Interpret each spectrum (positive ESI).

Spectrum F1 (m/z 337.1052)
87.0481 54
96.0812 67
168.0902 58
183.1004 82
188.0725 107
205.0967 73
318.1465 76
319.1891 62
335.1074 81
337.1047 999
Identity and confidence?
The ion is C18H18NaO5+. This ion alone may not settle the call. Elutes at 50 s.

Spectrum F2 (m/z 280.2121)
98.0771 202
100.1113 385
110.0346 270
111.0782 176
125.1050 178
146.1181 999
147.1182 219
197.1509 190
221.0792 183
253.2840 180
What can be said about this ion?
Fragments with one fitting formula: 100.1113 C6H14N+. Elutes at 54 s.

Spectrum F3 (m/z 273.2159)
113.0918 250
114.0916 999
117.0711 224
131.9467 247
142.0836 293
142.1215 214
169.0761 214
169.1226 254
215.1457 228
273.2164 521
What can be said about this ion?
No confident match or formula. Elutes at 67 s.

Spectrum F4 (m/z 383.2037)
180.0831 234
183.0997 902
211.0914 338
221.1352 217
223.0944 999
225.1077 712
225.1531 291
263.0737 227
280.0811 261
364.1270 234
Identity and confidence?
Unknown. Elutes at 70 s.

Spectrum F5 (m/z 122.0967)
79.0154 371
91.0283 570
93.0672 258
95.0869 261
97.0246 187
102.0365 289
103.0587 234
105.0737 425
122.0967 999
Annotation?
Neutral losses: HCN to 95.0869. Tentative composition C8H12N+. Some main peaks are unassigned, so the spectrum may be mixed. Elutes at 71 s.

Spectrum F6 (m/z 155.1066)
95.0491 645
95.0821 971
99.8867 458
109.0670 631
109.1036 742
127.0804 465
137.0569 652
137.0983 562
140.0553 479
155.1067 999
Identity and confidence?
Tentative composition C9H15O2+. Some main peaks are unassigned, so the spectrum may be mixed. Elutes at 80 s.

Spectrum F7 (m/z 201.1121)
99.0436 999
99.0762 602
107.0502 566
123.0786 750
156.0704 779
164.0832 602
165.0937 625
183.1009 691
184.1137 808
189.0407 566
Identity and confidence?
Neutral losses: H2O to 183.1009. Tentative composition C10H17O4+. This scan alone may not settle the call. Some main peaks are unassigned, so the spectrum may be mixed. Elutes at 82 s.

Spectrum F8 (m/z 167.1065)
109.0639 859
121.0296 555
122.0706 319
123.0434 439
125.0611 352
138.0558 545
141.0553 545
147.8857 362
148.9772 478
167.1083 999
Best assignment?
Tentative composition C10H15O2+. This scan alone may not settle the call. Some main peaks are unassigned, so the spectrum may be mixed. Elutes at 88 s.

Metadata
Source: Homo sapiens
Instrument: maXis
Study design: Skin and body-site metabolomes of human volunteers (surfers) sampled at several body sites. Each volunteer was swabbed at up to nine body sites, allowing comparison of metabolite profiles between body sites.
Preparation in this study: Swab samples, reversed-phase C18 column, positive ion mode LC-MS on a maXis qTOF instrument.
Method: C18 column, positive mode, maXis
Material: swab, mouth
Project: Surferbiome Morocco
Keywords: surferbiome, americangut
